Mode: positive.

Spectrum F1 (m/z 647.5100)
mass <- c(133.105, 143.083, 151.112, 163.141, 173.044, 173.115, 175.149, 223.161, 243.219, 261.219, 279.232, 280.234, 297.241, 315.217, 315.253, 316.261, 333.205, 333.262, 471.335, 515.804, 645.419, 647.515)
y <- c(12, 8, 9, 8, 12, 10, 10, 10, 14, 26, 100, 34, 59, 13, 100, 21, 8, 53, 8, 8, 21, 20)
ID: Best ion formula, uncertain: C36H71O9+. (p = 0.84). RT 398 s.
Structure candidates for C36H70O9 [M+H]+, most likely first: O=C(O)CCCCCCCC(O)C(O)CCCCCCCCOC(=O)CCCCCCCC(O)C(O)CCCCCCCCO (15%); something else (85%)
Fragment ions: m/z 647.515 C36H71O9+ (precursor); m/z 333.262 C18H37O5+; m/z 333.205 C20H29O4+; m/z 315.253 C18H35O4+; m/z 315.217 C17H31O5+; m/z 297.241 C18H33O3+; m/z 279.232 C18H31O2+; m/z 261.219 C18H29O+; m/z 175.149 C13H19+; m/z 173.044 C7H9O5+; m/z 151.112 C10H15O+

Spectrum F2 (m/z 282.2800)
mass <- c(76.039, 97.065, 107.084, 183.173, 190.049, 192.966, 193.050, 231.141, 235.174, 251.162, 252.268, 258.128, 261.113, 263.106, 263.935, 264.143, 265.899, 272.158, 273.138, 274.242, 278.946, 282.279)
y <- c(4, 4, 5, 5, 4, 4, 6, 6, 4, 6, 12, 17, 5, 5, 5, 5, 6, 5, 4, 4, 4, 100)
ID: Best ion formula, uncertain: C18H36NO+. A better scan would help confirm this. RT 400 s.

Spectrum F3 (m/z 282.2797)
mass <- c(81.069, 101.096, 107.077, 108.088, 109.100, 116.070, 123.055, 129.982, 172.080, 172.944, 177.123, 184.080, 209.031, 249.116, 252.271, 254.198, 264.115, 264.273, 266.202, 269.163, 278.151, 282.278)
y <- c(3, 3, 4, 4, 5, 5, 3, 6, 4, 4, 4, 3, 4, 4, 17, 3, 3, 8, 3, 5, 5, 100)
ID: Best ion formula, uncertain: C18H36NO+. RT 401 s.

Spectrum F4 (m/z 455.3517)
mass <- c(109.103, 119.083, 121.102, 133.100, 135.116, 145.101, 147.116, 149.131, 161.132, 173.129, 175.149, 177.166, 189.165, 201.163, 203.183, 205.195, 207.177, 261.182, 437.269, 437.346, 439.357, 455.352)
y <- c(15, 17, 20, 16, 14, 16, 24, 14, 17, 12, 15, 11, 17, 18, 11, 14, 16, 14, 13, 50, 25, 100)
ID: The ion is C30H47O3+. RT 402 s.

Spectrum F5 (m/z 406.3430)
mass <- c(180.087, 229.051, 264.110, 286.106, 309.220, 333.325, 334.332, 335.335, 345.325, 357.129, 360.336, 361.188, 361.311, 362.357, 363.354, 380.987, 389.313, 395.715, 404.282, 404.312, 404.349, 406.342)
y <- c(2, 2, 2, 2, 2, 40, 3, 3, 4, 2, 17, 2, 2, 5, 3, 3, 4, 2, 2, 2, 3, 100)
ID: Ion C24H44N3O2+, likely [M+H]+ of C24H43N3O2; structure open. A better scan would help confirm this. (p = 0.90). RT 402 s.
Fragment ions: m/z 406.342 C24H44N3O2+ (precursor); m/z 360.336 C23H42N3+; m/z 345.325 C23H41N2+; m/z 333.325 C22H41N2+

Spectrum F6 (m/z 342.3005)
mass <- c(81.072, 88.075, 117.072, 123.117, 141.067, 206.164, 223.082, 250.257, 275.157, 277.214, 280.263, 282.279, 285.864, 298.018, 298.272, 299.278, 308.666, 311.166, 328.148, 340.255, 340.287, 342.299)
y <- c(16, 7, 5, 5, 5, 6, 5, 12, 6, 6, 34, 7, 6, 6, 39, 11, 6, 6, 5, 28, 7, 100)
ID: Best ion formula, uncertain: C20H40NO3+. RT 403 s.

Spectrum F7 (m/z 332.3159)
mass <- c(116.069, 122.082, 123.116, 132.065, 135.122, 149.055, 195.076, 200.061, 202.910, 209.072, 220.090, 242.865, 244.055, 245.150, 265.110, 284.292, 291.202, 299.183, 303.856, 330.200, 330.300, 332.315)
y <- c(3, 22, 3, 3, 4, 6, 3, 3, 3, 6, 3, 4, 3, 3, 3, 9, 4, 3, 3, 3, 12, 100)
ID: Best ion formula, uncertain: C19H42NO3+. RT 403 s.

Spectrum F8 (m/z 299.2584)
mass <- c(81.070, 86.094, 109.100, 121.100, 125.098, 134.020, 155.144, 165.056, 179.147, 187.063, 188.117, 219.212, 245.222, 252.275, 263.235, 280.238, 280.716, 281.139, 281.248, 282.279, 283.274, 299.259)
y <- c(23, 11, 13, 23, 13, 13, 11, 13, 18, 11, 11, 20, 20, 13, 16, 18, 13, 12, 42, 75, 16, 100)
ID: Best ion formula, uncertain: C18H35O3+. RT 405 s.

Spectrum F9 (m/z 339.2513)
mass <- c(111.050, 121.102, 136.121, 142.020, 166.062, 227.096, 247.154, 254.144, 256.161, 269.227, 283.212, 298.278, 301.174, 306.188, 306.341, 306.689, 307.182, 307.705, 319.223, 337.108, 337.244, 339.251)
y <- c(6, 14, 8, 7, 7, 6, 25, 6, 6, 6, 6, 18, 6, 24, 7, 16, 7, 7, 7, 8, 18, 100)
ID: Small ions: 121.102 C9H13+. RT 405 s.

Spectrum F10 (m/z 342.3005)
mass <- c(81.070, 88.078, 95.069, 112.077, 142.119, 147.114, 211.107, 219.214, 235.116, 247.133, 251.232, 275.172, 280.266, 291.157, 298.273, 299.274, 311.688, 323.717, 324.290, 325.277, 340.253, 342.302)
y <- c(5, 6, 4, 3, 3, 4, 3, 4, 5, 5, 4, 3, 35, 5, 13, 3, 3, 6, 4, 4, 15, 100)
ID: The ion is C20H40NO3+. RT 406 s.

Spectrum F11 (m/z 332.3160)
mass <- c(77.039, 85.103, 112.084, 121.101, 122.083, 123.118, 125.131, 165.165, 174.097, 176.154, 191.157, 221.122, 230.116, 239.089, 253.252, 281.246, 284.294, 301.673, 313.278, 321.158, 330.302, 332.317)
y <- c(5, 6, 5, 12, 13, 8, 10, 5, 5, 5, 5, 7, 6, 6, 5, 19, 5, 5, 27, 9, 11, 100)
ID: Best ion formula, uncertain: C19H42NO3+. A better scan would help confirm this. RT 406 s.

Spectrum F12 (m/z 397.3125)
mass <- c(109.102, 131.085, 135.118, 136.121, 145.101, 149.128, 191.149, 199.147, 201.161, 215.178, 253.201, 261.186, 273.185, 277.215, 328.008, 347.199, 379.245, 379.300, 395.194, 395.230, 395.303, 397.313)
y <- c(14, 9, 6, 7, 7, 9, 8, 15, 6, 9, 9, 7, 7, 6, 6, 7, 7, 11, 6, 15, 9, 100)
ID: Best ion formula, uncertain: C27H41O2+. A better scan would help confirm this. RT 406 s.

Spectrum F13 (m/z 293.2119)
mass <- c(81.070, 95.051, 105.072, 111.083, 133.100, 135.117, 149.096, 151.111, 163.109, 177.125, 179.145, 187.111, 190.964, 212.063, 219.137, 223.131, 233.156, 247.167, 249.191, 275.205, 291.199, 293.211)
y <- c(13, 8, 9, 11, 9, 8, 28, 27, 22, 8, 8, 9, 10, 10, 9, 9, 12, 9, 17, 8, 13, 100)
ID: Best ion formula, uncertain: C18H29O3+. A better scan would help confirm this. RT 407 s.

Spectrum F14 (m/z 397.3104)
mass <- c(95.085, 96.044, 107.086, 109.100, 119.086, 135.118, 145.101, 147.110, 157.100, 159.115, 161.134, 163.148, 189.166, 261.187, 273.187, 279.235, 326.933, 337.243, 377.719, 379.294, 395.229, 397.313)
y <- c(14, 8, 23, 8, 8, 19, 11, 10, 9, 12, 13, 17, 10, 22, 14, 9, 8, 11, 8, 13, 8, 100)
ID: Best ion formula, uncertain: C27H41O2+. RT 407 s.

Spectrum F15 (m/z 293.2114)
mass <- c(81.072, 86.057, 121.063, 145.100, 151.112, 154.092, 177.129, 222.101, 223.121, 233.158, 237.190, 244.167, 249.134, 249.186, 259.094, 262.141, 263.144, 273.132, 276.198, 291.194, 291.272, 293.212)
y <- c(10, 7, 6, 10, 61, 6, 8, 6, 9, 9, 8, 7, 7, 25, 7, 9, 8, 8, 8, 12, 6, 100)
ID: Ion C18H29O3+, likely [M+H]+ of C18H28O3; structure open. RT 408 s.

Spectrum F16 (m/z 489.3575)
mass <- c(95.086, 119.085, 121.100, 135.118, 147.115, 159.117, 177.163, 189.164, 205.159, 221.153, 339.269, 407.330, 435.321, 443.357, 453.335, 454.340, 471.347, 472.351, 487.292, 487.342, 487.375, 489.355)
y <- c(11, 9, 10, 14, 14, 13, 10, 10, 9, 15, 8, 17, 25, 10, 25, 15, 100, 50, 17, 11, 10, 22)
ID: Ion C30H49O5+, likely [M+H]+ of C30H48O5; structure open. (p = 0.85). RT 408 s.
Structure candidates for C30H48O5 [M+H]+, most likely first: Asiatic Acid, CC1CCC2(C(=O)O)CCC3(C)C(=CCC4C5(C)CC(O)C(O)C(C)(CO)C5CCC43C)C2C1C (27%); Madasiatic acid, CC1CCC2(C(=O)O)CCC3(C)C(=CCC4C5(C)CC(O)C(O)C(C)(C)C5C(O)CC43C)C2C1C (14%); bayogenin, CC1(C)CCC2(C(=O)O)CCC3(C)C(=CCC4C5(C)CC(O)C(O)C(C)(CO)C5CCC43C)C2C1 (11%); euscaphic acid, CC1CCC2(C(=O)O)CCC3(C)C(=CCC4C5(C)CC(O)C(O)C(C)(C)C5CCC43C)C2C1(C)O (10%); Orthosphenic acid, CC1C23CCC4C(C)(CCC5(C)C6CC(C)(C(=O)O)CCC6(C)CCC45C)C2CC(O)C1(O)OC3 (8%); something else (30%)
Fragment ions: m/z 489.355 C30H49O5+ (precursor); m/z 471.347 C30H47O4+; m/z 453.335 C30H45O3+; m/z 407.330 C29H43O+; m/z 339.269 C24H35O+; m/z 221.153 C14H21O2+; m/z 205.159 C14H21O+; m/z 189.164 C14H21+; m/z 177.163 C13H21+; m/z 159.117 C12H15+; m/z 121.100 C9H13+; m/z 119.085 C9H11+; m/z 95.086 C7H11+

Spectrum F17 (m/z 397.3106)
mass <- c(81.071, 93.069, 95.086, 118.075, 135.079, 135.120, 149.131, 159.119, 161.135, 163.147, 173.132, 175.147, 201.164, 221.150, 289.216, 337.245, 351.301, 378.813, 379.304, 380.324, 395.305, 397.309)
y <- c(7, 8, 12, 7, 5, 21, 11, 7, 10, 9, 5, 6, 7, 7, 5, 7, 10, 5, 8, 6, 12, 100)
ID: Best ion formula, uncertain: C27H41O2+. RT 408 s.

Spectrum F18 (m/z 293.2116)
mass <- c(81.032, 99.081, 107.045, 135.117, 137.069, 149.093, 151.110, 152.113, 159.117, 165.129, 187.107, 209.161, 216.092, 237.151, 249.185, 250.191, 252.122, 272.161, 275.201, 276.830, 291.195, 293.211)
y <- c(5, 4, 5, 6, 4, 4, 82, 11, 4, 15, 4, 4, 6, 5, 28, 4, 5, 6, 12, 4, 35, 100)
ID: Ion C18H29O3+, likely [M+H]+ of C18H28O3; structure open. RT 409 s.

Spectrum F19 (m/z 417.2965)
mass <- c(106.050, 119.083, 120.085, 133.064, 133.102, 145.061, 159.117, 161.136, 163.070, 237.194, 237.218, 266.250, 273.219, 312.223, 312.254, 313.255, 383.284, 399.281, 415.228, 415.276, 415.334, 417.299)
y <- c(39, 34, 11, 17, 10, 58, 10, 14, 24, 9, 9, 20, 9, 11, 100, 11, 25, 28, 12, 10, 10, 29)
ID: Best ion formula, uncertain: C21H41N2O6+. (p = 0.58). RT 409 s.
Fragment ions: m/z 417.299 C21H41N2O6+ (precursor); m/z 312.254 C18H34NO3+; m/z 273.219 C14H29N2O3+; m/z 159.117 C12H15+; m/z 145.061 C5H9N2O3+; m/z 133.102 C10H13+; m/z 133.064 C9H9O+; m/z 119.083 C4H11N2O2+; m/z 106.050 C3H8NO3+

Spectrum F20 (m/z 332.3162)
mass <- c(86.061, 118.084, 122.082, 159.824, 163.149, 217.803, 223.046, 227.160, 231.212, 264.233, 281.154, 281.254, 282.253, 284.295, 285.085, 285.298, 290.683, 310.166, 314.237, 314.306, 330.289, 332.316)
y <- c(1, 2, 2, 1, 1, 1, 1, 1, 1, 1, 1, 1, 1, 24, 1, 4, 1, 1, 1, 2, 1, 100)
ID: Best ion formula, uncertain: C19H42NO3+. A better scan would help confirm this. (p = 0.90). RT 410 s.
Fragment ions: m/z 332.316 C19H42NO3+ (precursor); m/z 314.306 C19H40NO2+; m/z 284.295 C18H38NO+; m/z 163.149 C12H19+; m/z 122.082 C4H12NO3+; m/z 86.061 C4H8NO+

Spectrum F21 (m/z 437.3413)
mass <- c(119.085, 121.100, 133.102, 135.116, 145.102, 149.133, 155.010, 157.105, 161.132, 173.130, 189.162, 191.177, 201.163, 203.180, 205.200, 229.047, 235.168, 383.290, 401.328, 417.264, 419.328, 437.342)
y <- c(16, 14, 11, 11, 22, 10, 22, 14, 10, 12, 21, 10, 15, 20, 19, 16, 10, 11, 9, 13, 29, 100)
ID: The ion is C30H45O2+. RT 410 s.

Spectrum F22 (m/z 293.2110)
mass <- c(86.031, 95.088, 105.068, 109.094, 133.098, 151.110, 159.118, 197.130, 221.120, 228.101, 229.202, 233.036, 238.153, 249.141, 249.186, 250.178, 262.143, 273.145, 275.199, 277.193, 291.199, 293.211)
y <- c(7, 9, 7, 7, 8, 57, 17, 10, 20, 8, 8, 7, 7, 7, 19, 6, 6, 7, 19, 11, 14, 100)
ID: The ion is C18H29O3+. RT 410 s.

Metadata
Species: Mus musculus
Instrument: maXis
Treatment: Streptococcus with PIC
Material: cecum
Project: CalTech murine model autism study
